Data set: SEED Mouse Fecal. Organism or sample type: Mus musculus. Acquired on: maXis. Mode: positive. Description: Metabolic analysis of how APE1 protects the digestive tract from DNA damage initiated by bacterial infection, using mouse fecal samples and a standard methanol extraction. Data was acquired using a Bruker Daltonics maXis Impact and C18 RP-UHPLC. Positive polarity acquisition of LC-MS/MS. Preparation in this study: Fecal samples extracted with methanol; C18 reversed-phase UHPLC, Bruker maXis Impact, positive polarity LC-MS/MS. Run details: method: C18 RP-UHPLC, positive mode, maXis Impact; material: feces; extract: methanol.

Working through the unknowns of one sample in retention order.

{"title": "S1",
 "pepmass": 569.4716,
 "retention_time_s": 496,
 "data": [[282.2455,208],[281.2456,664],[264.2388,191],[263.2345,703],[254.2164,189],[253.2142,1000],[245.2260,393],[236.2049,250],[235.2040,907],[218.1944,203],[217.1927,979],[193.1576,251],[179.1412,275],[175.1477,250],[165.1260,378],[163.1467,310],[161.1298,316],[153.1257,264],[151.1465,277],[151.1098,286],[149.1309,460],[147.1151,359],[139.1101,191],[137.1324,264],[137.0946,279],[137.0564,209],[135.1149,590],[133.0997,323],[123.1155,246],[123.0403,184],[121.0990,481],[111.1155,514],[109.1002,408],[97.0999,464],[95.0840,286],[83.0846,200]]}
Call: Tentative composition C34H65O6+. This ion alone may not settle the call.

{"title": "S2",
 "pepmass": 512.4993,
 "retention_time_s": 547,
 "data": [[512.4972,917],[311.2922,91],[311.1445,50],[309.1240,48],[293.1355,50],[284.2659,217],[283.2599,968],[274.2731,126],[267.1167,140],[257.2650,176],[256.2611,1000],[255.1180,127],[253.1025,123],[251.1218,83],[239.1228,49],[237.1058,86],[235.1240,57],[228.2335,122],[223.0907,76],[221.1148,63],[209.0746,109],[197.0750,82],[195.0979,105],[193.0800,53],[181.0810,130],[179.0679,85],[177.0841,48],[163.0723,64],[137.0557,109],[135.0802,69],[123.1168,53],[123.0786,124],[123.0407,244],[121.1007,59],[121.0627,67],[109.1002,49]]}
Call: Tentative composition C32H66NO3+.

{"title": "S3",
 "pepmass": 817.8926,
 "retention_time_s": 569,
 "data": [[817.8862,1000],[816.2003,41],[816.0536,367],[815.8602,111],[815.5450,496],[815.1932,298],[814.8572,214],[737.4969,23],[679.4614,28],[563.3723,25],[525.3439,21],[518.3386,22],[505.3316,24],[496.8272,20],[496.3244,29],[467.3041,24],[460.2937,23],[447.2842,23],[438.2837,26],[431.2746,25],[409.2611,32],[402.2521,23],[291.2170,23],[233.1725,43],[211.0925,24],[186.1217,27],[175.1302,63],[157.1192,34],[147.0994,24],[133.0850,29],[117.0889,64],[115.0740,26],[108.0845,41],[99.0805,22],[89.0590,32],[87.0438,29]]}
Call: Fragments with one fitting formula: 89.0590 C4H9O2+, 87.0438 C4H7O2+. Formula: undetermined. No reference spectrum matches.

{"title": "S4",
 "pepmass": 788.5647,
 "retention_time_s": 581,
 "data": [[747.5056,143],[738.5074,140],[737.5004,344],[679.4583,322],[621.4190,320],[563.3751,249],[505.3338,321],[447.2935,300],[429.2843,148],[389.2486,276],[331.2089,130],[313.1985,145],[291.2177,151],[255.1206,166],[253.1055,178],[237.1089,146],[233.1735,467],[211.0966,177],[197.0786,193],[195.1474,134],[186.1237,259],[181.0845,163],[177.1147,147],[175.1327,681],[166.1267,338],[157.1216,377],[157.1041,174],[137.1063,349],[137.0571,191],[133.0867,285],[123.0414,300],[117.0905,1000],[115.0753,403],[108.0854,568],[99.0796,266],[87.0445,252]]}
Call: Fragments with one fitting formula: 87.0445 C4H7O2+. Formula: undetermined. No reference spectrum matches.

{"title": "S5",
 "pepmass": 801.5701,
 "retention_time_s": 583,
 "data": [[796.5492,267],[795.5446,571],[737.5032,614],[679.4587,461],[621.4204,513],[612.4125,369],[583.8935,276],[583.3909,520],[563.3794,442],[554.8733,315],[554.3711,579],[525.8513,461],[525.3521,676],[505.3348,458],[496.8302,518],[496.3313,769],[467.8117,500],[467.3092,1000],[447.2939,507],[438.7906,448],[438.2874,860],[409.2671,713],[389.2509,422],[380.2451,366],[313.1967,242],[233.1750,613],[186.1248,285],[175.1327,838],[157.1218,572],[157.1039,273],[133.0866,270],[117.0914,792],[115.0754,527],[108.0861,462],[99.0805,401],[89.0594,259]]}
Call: Fragments with one fitting formula: 89.0594 C4H9O2+. Formula: undetermined. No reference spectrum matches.

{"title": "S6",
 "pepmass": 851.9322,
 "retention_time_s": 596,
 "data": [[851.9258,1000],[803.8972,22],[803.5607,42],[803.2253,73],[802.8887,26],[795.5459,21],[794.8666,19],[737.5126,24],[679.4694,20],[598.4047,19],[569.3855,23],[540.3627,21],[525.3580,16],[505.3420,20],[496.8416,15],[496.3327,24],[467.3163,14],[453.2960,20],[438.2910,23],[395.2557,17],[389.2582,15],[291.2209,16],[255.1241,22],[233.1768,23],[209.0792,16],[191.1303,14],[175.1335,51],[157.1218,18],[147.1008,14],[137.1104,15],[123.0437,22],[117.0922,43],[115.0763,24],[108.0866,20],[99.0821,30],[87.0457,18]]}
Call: Fragments with one fitting formula: 117.0922 C6H13O2+, 87.0457 C4H7O2+. Formula: undetermined. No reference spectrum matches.

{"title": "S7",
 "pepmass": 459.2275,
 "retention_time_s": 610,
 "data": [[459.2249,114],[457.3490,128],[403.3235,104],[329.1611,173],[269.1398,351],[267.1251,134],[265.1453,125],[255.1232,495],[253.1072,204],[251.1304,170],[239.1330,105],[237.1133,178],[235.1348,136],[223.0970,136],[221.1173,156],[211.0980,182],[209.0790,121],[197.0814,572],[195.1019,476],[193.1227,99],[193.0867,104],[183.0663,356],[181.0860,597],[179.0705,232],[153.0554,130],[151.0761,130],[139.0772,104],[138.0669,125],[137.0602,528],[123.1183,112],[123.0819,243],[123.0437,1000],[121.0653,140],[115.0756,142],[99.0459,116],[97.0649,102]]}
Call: Fragments with one fitting formula: 123.1183 C9H15+, 123.0819 C8H11O+. Tentative formulas, best first: C28H31N2O4+ (score 0.12, explains 100%). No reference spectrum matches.

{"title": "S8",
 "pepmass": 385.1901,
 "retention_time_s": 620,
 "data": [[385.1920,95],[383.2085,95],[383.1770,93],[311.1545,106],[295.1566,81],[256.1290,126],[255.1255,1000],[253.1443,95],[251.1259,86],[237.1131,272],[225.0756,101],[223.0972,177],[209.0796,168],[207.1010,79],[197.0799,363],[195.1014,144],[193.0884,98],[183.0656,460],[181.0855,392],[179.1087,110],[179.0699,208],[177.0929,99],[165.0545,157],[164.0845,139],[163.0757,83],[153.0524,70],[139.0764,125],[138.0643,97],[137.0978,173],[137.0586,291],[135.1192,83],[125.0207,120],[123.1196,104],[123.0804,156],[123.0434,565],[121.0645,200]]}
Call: Likely calcium adduct ion: CaC17H33N2O3S+.
